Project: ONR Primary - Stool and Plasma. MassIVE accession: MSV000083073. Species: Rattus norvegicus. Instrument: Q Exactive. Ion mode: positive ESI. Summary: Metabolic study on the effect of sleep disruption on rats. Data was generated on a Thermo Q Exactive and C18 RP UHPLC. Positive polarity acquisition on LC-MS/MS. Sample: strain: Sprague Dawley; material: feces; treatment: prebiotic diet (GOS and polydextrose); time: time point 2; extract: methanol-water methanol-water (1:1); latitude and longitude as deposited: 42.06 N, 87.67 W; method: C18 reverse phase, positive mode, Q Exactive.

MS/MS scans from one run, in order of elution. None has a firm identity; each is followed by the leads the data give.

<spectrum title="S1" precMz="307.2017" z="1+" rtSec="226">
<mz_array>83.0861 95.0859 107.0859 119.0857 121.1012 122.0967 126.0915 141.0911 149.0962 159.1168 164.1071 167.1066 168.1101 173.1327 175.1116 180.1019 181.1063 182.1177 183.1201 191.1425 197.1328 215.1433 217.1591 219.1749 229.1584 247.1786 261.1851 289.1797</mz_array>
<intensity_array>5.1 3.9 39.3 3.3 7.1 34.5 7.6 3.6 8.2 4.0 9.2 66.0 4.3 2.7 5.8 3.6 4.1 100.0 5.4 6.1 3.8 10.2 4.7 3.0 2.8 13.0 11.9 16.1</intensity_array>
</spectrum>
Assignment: By mass alone: 164.1071 C10H14NO+, 149.0962 C10H13O+, 126.0915 C7H12NO+, 122.0967 C8H12N+, 121.1012 C9H13+, 107.0859 C8H11+, 83.0861 C6H11+. Ranked ion formulas (unconfirmed): C17H27N2O3+, score 0.59. Top candidate: [M+H]+ of C17H26N2O3.

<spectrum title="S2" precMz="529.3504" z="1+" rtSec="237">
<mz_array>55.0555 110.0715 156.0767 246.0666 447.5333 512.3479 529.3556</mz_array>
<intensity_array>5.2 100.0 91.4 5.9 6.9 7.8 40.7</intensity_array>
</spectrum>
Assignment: Tentative composition C30H50NaO6+. Another ion of the same compound would help confirm this.

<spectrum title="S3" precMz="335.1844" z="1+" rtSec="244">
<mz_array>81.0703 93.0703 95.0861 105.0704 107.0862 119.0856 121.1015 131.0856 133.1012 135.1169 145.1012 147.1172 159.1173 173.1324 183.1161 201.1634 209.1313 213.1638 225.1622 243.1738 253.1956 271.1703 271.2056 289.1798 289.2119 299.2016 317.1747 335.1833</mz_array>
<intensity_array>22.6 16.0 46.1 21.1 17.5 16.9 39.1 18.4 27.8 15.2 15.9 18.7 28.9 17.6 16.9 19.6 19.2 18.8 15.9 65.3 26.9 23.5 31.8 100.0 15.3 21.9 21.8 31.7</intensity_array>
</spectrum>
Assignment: Losses from the precursor: H2O to 317.1747, CH2O2 to 289.1798, C6H10O5 to 173.1324. Fragment formulas: 289.1798 C18H25O3+, 243.1738 C17H23O+, 159.1173 C12H15+, 133.1012 C10H13+, 121.1015 C9H13+, 95.0861 C7H11+. Tentative composition C19H27O5+. (p = 0.69)

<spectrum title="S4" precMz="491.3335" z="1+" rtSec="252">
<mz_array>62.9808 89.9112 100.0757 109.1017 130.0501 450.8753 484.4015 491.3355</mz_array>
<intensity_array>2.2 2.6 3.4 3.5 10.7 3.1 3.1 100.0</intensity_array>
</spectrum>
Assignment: By mass alone: 130.0501 C5H8NO3+, 109.1017 C8H13+, 100.0757 C5H10NO+.

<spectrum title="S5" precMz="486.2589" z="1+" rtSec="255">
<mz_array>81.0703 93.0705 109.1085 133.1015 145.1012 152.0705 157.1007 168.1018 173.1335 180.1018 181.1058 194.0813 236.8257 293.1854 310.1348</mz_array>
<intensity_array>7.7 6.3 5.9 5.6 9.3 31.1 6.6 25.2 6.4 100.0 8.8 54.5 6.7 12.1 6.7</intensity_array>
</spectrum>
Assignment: Assigned ions: 194.0813 C10H12NO3+, 180.1018 C10H14NO2+, 168.1018 C9H14NO2+, 152.0705 C8H10NO2+, 145.1012 C11H13+, 81.0703 C6H9+. Likely formula C26H35N3O6 ([M+H]+, ion C26H36N3O6+). (p = 0.78).
Possible structures for C26H35N3O6 [M+H]+ (probability): CCC1C(=O)NC(Cc2[nH]c(Cc3[nH]c(C=O)c(C)c3CCC(=O)O)c(CCC(=O)O)c2C)C1C (in silico), p=0.12; something else, p=0.88

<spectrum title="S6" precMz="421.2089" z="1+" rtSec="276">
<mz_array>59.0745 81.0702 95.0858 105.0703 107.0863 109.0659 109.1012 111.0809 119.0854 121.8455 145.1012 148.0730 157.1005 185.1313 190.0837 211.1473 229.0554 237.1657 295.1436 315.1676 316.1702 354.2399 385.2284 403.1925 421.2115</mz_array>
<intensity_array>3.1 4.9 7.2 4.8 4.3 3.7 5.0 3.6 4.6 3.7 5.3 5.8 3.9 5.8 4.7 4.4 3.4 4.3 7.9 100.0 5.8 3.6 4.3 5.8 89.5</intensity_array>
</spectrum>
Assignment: Fragment formulas: 315.1676 C16H24N2NaO3+, 148.0730 C7H11NNaO+, 95.0858 C7H11+. Tentative composition C23H30N2NaO4+. (p = 0.68)

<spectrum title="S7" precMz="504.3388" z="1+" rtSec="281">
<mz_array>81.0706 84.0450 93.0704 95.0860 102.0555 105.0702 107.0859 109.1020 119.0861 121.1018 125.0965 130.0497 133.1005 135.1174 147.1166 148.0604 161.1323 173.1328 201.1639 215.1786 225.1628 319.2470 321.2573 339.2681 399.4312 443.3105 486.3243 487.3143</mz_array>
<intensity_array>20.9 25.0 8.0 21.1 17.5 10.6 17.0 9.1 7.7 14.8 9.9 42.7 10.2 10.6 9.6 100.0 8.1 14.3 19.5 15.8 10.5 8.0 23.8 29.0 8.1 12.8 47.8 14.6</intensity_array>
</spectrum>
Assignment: Losses from the precursor: NH3 to 487.3143. By mass alone: 173.1328 C13H17+, 148.0604 C5H10NO4+, 130.0497 C5H8NO3+, 121.1018 C9H13+, 107.0859 C8H11+, 102.0555 C4H8NO2+, 95.0860 C7H11+, 84.0450 C4H6NO+. Often a marker: 84.0450 (glutamate or glutamine fragment); isomers are possible.

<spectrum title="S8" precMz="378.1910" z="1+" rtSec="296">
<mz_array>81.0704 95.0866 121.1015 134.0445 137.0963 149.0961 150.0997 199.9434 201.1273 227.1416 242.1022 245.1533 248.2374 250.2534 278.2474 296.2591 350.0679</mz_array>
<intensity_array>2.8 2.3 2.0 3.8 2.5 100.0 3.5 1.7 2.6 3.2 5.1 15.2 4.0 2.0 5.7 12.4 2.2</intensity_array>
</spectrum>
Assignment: Tentatively Triptolide, CC(C)C12OC1C1OC13C1(C)CCC4=C(COC4=O)C1CC1OC13C2O or a related isomer (C20H24O6, [M+NH4]+). Another ion of the same compound would help confirm this. (p = 0.52)

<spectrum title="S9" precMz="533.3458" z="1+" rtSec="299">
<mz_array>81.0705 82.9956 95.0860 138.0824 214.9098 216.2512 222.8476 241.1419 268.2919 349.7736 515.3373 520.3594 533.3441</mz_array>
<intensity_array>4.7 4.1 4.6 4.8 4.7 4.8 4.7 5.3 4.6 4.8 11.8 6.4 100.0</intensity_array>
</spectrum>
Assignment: Losses from the precursor: H2O to 515.3373. Tentative composition C29H50NaO7+. A better scan would help confirm this.

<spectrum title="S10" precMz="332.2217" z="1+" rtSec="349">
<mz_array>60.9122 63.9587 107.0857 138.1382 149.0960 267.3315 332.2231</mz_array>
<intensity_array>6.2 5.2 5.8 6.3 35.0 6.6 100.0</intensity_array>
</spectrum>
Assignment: Fragments: 149.0960 C10H13O+, 107.0857 C8H11+. Tentative composition C20H30NO3+. (p = 0.82)

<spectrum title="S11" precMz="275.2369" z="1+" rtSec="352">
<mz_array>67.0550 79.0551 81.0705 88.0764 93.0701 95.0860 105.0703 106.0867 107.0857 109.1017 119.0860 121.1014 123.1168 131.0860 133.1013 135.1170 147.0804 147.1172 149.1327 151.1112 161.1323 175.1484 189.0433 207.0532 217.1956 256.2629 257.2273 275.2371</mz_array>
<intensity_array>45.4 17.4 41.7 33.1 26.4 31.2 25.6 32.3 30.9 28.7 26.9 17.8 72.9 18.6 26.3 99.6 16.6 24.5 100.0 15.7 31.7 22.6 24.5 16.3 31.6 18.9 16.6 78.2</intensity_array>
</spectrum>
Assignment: Losses from the precursor: H2O to 257.2273. Main product ions: 161.1323 C12H17+, 149.1327 C11H17+, 135.1170 C10H15+, 123.1168 C9H15+, 81.0705 C6H9+, 67.0550 C5H7+. Likely formula C19H30O ([M+H]+, ion C19H31O+). (p = 0.70).
Possible structures for C19H30O [M+H]+ (probability): Androstenol, CC12C=CCC1C1CCC3CC(O)CCC3(C)C1CC2, p=0.26; something else, p=0.74

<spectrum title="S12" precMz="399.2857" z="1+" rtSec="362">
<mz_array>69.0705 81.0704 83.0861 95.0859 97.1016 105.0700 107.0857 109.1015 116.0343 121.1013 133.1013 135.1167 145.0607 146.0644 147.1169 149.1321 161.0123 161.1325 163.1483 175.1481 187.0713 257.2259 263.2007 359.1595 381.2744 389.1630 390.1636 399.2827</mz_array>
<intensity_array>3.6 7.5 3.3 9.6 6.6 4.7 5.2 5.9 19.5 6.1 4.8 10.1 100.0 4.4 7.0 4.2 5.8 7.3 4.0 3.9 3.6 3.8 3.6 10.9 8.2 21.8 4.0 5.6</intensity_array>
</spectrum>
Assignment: Tentative composition C21H39N2O5+. Likely class: Carboxylic acids and derivatives. A better scan would help confirm this. (p = 0.90)

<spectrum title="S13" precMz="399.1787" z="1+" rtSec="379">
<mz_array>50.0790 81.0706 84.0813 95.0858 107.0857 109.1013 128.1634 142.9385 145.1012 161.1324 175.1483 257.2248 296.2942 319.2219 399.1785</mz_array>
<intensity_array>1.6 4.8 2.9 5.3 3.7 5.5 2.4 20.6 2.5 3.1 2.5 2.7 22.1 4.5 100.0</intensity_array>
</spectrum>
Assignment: Losses from the precursor: SO3 to 319.2219. By mass alone: 161.1324 C12H17+, 145.1012 C11H13+, 109.1013 C8H13+, 107.0857 C8H11+, 95.0858 C7H11+, 84.0813 C5H10N+.

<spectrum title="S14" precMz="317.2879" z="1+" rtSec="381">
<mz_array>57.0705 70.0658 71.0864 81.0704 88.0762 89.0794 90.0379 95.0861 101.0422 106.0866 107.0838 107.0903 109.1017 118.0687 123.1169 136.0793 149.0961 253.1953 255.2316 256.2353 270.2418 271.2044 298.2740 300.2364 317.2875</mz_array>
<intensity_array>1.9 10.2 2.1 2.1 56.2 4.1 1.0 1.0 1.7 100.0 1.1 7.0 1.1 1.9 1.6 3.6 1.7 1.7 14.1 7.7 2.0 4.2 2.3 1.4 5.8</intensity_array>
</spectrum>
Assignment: Tentatively N,N-bis(2-hydroxyethyl)tetradecanamide, CCCCCCCCCCCCCC(=O)N(CCO)CCO or a related isomer (C18H37NO3, [M+H]+). Likely class: Fatty Acyls. What was isolated is the M+1 isotope of that ion. (p = 0.58)

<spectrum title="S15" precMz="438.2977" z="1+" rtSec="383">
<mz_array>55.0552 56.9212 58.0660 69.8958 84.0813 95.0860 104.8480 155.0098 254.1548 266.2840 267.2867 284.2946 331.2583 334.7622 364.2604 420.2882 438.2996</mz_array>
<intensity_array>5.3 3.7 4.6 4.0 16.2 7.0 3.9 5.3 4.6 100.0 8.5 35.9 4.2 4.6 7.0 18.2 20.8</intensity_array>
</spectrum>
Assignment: Losses from the precursor: H2O to 420.2882. Peaks explained: 284.2946 C18H38NO+, 266.2840 C18H36N+. Likely the lipid LPE O-16:1 (C21H44NO6P, [M+H]+). (p = 0.90)

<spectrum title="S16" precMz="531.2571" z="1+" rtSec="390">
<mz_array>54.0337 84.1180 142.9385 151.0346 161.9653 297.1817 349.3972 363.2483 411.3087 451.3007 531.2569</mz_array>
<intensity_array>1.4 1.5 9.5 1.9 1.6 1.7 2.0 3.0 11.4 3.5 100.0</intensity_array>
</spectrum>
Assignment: Losses from the precursor: SO3 to 451.3007. By mass alone: 54.0337 C3H4N+.

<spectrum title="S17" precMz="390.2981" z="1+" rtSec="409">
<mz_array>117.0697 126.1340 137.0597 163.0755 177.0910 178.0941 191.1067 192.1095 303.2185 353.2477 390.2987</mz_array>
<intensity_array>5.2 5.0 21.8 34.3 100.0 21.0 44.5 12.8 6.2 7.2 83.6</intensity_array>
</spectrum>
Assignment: A weak lead: FA 18:2 amide of diethanolamine, C22H41NO3, [M+Na]+. Another ion of the same compound would help confirm this. (p = 0.64)

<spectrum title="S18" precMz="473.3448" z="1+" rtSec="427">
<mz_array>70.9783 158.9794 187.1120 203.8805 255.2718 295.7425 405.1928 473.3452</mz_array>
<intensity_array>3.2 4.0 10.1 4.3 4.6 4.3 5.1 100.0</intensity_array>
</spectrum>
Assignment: Ion formula C24H50NaO7+; adduct and structure open. Another ion of the same compound would help confirm this.

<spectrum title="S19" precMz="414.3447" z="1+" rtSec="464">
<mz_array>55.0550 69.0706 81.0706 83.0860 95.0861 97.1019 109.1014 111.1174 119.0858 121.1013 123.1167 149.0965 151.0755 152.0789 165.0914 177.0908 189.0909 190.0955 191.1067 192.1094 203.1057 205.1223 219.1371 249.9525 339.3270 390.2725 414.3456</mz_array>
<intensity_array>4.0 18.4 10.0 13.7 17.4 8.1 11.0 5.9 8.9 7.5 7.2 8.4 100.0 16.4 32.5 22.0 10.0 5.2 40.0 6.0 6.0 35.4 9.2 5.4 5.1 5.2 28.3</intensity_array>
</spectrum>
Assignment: Tentatively CC(C)=CCCC(C)CCCC(C)=CCCC1(C)CCc2cc(O)c(C)c(C)c2O1 or a related isomer (C28H44O2, [M+H]+). Likely class: Prenol lipids. What was isolated is the M+1 isotope of that ion. (p = 0.50)

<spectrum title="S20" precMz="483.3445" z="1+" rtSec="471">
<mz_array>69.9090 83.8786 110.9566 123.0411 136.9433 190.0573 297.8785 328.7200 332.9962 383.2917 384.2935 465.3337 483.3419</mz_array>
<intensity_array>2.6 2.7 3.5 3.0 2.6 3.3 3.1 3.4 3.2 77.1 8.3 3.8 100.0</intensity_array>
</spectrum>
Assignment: Ranked ion formulas (unconfirmed): C24H52O7P+, score 0.65. Top candidate: [M+H]+ of C24H51O7P. If C24H52O7P+: fragment formulas: 465.3337 C24H50O6P+, 383.2917 C19H44O5P+.
